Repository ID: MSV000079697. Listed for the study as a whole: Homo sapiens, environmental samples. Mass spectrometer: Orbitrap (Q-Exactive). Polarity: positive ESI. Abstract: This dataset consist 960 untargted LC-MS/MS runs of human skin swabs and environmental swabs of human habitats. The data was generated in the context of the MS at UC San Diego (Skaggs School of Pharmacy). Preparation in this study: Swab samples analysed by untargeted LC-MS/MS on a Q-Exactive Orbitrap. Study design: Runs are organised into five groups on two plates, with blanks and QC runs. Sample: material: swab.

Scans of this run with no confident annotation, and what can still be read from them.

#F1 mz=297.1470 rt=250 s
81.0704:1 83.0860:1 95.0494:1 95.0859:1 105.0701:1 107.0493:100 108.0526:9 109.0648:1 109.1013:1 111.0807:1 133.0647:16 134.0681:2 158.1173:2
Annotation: Likely formula C19H20O3 ([M+H]+, ion C19H21O3+). (p = 0.87).
Fragment ions: m/z 107.0493 C7H7O+ (loss of C12H14O2) | m/z 133.0647 C9H9O+ (loss of C10H12O2)
Possible structures for C19H20O3 [M+H]+ (probability): 0.37 Platyphyllenone, O=C(C=CCCc1ccc(O)cc1)CCc1ccc(O)cc1 | 0.63 none of these

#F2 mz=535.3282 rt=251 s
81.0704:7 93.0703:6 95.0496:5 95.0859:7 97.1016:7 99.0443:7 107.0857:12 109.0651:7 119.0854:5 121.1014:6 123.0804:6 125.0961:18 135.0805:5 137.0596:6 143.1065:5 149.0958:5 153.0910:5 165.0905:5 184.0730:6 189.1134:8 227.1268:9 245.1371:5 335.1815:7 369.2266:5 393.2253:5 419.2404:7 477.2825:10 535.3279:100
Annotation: Formula candidates: C30H47O8+ (90% of fragment height). Assuming C30H47O8+: assigned ions: 477.2825 C27H41O7+, 393.2253 C22H33O6+, 369.2266 C20H33O6+, 245.1371 C12H21O5+, 227.1268 C12H19O4+, 189.1134 C9H17O4+, 165.0905 C10H13O2+, 153.0910 C9H13O2+, 149.0958 C10H13O+, 143.1065 C8H15O2+, 137.0596 C8H9O2+, 135.0805 C9H11O+, 125.0961 C8H13O+, 123.0804 C8H11O+, 121.1014 C9H13+, 119.0854 C9H11+, 109.0651 C7H9O+, 107.0857 C8H11+, 99.0443 C5H7O2+, 97.1016 C7H13+, 95.0859 C7H11+, 95.0496 C6H7O+, 93.0703 C7H9+, 81.0704 C6H9+.

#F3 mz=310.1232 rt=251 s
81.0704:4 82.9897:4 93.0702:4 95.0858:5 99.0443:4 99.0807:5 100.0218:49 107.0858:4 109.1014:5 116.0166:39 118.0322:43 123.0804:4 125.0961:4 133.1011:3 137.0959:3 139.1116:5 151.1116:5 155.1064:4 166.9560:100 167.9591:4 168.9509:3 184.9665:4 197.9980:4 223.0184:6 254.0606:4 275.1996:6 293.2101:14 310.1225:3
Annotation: Small ions: 99.0807 C6H11O+, 95.0858 C7H11+.

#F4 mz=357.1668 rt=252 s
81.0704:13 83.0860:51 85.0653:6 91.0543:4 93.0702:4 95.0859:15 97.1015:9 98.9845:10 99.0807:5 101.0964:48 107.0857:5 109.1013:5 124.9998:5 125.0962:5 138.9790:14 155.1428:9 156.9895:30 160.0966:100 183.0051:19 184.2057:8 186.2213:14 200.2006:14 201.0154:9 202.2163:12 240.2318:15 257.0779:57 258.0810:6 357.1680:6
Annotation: Likely formula C14H29O8P ([M+H]+, ion C14H30O8P+). (p = 0.80).
Fragment ions: m/z 81.0704 C6H9+ | m/z 83.0860 C6H11+ | m/z 85.0653 C5H9O+ | m/z 91.0543 C7H7+ | m/z 93.0702 C7H9+ | m/z 95.0859 C7H11+ | m/z 97.1015 C7H13+ | m/z 98.9845 H4O4P+ | m/z 99.0807 C6H11O+ | m/z 101.0964 C6H13O+ | m/z 107.0857 C8H11+ | m/z 109.1013 C8H13+ | m/z 124.9998 C2H6O4P+ | m/z 125.0962 C8H13O+ | m/z 138.9790 C2H4O5P+ | m/z 155.1428 C10H19O+ | m/z 156.9895 C2H6O6P+ | m/z 183.0051 C4H8O6P+ (loss of C10H22O2) | m/z 201.0154 C4H10O7P+ (loss of C10H20O) | m/z 257.0779 C8H18O7P+ (loss of C6H12O) | m/z 357.1680 C14H30O8P+ precursor

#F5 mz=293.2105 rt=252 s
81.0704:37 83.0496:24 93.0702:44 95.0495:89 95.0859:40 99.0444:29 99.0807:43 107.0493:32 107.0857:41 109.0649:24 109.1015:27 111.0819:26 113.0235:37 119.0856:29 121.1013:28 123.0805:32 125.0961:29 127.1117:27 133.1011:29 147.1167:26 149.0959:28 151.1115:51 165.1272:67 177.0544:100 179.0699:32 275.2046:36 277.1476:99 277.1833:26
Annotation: Small ions: 147.1167 C11H15+, 121.1013 C9H13+, 119.0856 C9H11+, 113.0235 C5H5O3+, 109.1015 C8H13+, 107.0857 C8H11+, 107.0493 C7H7O+, 99.0807 C6H11O+, 99.0444 C5H7O2+, 95.0859 C7H11+, 95.0495 C6H7O+, 93.0702 C7H9+, 83.0496 C5H7O+, 81.0704 C6H9+.

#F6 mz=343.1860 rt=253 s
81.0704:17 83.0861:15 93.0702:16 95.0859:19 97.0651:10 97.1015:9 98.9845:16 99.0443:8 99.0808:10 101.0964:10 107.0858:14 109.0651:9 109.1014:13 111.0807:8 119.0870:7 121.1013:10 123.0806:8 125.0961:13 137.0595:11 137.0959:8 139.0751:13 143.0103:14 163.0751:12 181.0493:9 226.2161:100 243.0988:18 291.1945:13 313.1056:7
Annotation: Tentative composition C19H28NaO4+. This ion alone may not settle the call. (p = 0.63).
Fragment ions: m/z 81.0704 C6H9+ | m/z 83.0861 C6H11+ | m/z 93.0702 C7H9+ | m/z 95.0859 C7H11+ | m/z 97.0651 C6H9O+ | m/z 97.1015 C7H13+ | m/z 99.0443 C5H7O2+ | m/z 99.0808 C6H11O+ | m/z 101.0964 C6H13O+ | m/z 107.0858 C8H11+ | m/z 109.0651 C7H9O+ | m/z 109.1014 C8H13+ | m/z 111.0807 C7H11O+ | m/z 121.1013 C9H13+ | m/z 123.0806 C8H11O+ | m/z 125.0961 C8H13O+ | m/z 137.0595 C8H9O2+ | m/z 137.0959 C9H13O+ | m/z 139.0751 C8H11O2+ | m/z 143.0103 C7H4NaO2+ | m/z 163.0751 C10H11O2+ (loss of C9H17NaO2) | m/z 181.0493 C9H9O4+ (loss of C10H19Na) | m/z 243.0988 C13H16NaO3+ (loss of C6H12O)

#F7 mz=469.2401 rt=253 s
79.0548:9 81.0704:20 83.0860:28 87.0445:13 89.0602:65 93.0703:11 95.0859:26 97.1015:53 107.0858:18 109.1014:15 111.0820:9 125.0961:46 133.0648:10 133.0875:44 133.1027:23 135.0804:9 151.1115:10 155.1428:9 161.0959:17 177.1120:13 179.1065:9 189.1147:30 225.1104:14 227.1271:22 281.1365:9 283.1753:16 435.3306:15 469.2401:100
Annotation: Likely formula C22H38O9 ([M+Na]+, ion C22H38NaO9+). A better scan would help confirm this. (p = 0.84).
Fragment ions: m/z 79.0548 C6H7+ | m/z 81.0704 C6H9+ | m/z 83.0860 C6H11+ | m/z 87.0445 C4H7O2+ | m/z 89.0602 C4H9O2+ | m/z 93.0703 C7H9+ | m/z 95.0859 C7H11+ | m/z 97.1015 C7H13+ | m/z 107.0858 C8H11+ | m/z 109.1014 C8H13+ | m/z 125.0961 C8H13O+ | m/z 133.0648 C9H9O+ | m/z 135.0804 C9H11O+ | m/z 151.1115 C10H15O+ | m/z 155.1428 C10H19O+ | m/z 161.0959 C11H13O+ | m/z 177.1120 C8H17O4+ | m/z 179.1065 C11H15O2+ | m/z 225.1104 C10H18NaO4+ | m/z 227.1271 C12H19O4+ | m/z 281.1365 C13H22NaO5+ (loss of C9H16O4) | m/z 283.1753 C12H27O7+ (loss of C10H11NaO2) | m/z 469.2401 C22H38NaO9+ precursor

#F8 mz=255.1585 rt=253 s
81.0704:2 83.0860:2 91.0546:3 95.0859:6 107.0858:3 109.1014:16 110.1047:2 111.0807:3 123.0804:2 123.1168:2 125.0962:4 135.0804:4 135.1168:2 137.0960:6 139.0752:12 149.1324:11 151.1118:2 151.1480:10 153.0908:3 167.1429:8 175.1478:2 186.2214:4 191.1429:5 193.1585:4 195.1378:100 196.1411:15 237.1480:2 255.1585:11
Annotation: Likely formula C14H22O4 ([M+H]+, ion C14H23O4+). (p = 0.90).
Fragment ions: m/z 95.0859 C7H11+ (loss of C7H12O4) | m/z 109.1014 C8H13+ (loss of C6H10O4) | m/z 125.0962 C8H13O+ (loss of C6H10O3) | m/z 137.0960 C9H13O+ (loss of C5H10O3) | m/z 139.0752 C8H11O2+ (loss of C6H12O2) | m/z 149.1324 C11H17+ (loss of C3H6O4) | m/z 151.1480 C11H19+ (loss of C3H4O4) | m/z 167.1429 C11H19O+ (loss of C3H4O3) | m/z 191.1429 C13H19O+ (loss of CH2O2 + H2O) | m/z 193.1585 C13H21O+ (loss of CH2O3) | m/z 195.1378 C12H19O2+ (loss of C2H4O2) | m/z 255.1585 C14H23O4+ precursor

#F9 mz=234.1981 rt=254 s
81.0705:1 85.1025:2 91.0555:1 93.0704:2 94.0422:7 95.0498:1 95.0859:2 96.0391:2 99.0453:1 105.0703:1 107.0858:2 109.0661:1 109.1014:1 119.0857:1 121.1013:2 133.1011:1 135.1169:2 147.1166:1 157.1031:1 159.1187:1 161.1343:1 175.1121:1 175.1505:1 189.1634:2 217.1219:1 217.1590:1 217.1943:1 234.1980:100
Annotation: Small ions: 147.1166 C11H15+, 135.1169 C10H15+, 121.1013 C9H13+, 119.0857 C9H11+, 109.1014 C8H13+, 107.0858 C8H11+, 105.0703 C8H9+, 95.0859 C7H11+, 93.0704 C7H9+, 81.0705 C6H9+.

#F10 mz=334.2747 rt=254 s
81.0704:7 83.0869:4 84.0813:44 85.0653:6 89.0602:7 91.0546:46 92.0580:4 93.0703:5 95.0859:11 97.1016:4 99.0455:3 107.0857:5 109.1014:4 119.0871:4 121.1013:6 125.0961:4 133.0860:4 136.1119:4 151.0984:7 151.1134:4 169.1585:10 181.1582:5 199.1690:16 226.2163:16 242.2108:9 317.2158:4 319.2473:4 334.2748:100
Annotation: Likely formula C21H36NO2 ([M]+, ion C21H36NO2+). Likely class: Benzene and substituted derivatives. (p = 0.81).
Fragment ions: m/z 81.0704 C6H9+ | m/z 84.0813 C5H10N+ | m/z 85.0653 C5H9O+ | m/z 91.0546 C7H7+ | m/z 93.0703 C7H9+ | m/z 95.0859 C7H11+ | m/z 97.1016 C7H13+ | m/z 107.0857 C8H11+ | m/z 109.1014 C8H13+ | m/z 121.1013 C9H13+ | m/z 125.0961 C8H13O+ | m/z 136.1119 C9H14N+ (loss of C12H22O2) | m/z 151.0984 C9H13NO+• | m/z 169.1585 C11H21O+ (loss of C10H15NO) | m/z 181.1582 C12H21O+ (loss of C9H15NO) | m/z 199.1690 C12H23O2+ (loss of C9H13N) | m/z 226.2163 C14H28NO+ (loss of C7H8O) | m/z 242.2108 C14H28NO2+ (loss of C7H8) | m/z 334.2748 C21H36NO2+ precursor

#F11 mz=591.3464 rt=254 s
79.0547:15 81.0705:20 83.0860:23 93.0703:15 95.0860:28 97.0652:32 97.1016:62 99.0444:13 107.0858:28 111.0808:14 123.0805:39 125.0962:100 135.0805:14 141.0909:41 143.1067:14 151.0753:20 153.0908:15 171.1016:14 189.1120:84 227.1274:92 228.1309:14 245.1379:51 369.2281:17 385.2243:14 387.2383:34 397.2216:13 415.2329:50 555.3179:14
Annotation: Formula candidates: C28H51N2O11+ (97% of fragment height). Small ions: 111.0808 C7H11O+, 107.0858 C8H11+, 99.0444 C5H7O2+, 97.1016 C7H13+, 97.0652 C6H9O+, 95.0860 C7H11+, 93.0703 C7H9+, 83.0860 C6H11+, 81.0705 C6H9+, 79.0547 C6H7+.

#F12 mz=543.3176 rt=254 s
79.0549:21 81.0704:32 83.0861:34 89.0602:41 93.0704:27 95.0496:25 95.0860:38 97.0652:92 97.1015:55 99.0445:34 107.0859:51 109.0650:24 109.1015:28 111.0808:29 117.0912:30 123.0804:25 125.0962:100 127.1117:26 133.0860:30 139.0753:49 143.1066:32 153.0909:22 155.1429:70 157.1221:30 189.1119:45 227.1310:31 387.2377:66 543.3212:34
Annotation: Formula candidates: C28H47O10+ (96% of fragment height). Small ions: 117.0912 C6H13O2+, 111.0808 C7H11O+, 109.1015 C8H13+, 109.0650 C7H9O+, 107.0859 C8H11+, 99.0445 C5H7O2+, 97.1015 C7H13+, 97.0652 C6H9O+, 95.0860 C7H11+, 95.0496 C6H7O+, 93.0704 C7H9+, 89.0602 C4H9O2+, 83.0861 C6H11+, 81.0704 C6H9+, 79.0549 C6H7+. Often a marker: 89.0602 (polyethylene glycol unit); isomers are possible.

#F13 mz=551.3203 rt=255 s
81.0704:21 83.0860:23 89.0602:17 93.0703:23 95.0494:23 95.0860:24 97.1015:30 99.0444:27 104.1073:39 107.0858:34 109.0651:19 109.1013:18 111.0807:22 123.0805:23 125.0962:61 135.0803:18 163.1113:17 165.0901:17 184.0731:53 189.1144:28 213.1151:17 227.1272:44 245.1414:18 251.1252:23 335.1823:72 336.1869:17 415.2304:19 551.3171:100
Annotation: Small ions: 111.0807 C7H11O+, 109.1013 C8H13+, 109.0651 C7H9O+, 107.0858 C8H11+, 104.1073 C5H14NO+, 99.0444 C5H7O2+, 97.1015 C7H13+, 95.0860 C7H11+, 95.0494 C6H7O+, 93.0703 C7H9+, 89.0602 C4H9O2+, 83.0860 C6H11+, 81.0704 C6H9+. Often a marker: 104.1073 (choline), 89.0602 (polyethylene glycol unit); isomers are possible.

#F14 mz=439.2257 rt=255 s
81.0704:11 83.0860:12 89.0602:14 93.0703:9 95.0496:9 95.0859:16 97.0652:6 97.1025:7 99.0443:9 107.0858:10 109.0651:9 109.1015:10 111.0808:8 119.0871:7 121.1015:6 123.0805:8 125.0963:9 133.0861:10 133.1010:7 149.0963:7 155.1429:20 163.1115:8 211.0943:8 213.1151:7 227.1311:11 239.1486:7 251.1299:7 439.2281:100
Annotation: Small ions: 125.0963 C8H13O+, 121.1015 C9H13+, 111.0808 C7H11O+, 109.1015 C8H13+, 109.0651 C7H9O+, 107.0858 C8H11+, 99.0443 C5H7O2+, 97.0652 C6H9O+, 95.0859 C7H11+, 95.0496 C6H7O+, 93.0703 C7H9+, 89.0602 C4H9O2+, 83.0860 C6H11+, 81.0704 C6H9+. Often a marker: 89.0602 (polyethylene glycol unit); isomers are possible.

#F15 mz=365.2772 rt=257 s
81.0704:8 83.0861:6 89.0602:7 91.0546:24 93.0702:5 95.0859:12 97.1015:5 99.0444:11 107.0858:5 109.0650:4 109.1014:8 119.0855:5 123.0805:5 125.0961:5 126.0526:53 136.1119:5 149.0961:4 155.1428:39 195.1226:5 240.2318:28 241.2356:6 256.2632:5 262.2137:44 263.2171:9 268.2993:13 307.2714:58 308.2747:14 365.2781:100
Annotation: Likely Lauramidopropyl betaine, CCCCCCCCCCCC(=O)NCCC[N+](C)(C)CC(=O)[O-] or a close isomer (C19H38N2O3, [M+Na]+). (p = 0.80).
Fragment ions: m/z 81.0704 C6H9+ | m/z 83.0861 C6H11+ | m/z 91.0546 C7H7+ | m/z 93.0702 C7H9+ | m/z 95.0859 C7H11+ | m/z 97.1015 C7H13+ | m/z 99.0444 C5H7O2+ | m/z 107.0858 C8H11+ | m/z 109.0650 C7H9O+ | m/z 109.1014 C8H13+ | m/z 119.0855 C9H11+ | m/z 123.0805 C8H11O+ | m/z 125.0961 C8H13O+ | m/z 126.0526 C4H9NNaO2+ | m/z 136.1119 C9H14N+ | m/z 149.0961 C10H13O+ | m/z 155.1428 C10H19O+ | m/z 240.2318 C15H30NO+ (loss of C4H8NNaO2) | m/z 256.2632 C16H34NO+ (loss of C3H4NNaO2) | m/z 262.2137 C15H29NNaO+ (loss of C4H9NO2) | m/z 268.2993 C18H38N+ (loss of CNNaO3) | m/z 307.2714 C17H36N2NaO+ (loss of C2H2O2) | m/z 365.2781 C19H38N2NaO3+ precursor
Possible structures for C19H38N2O3 [M+Na]+ (probability): 0.80 Lauramidopropyl betaine, CCCCCCCCCCCC(=O)NCCC[N+](C)(C)CC(=O)[O-] | 0.20 none of these
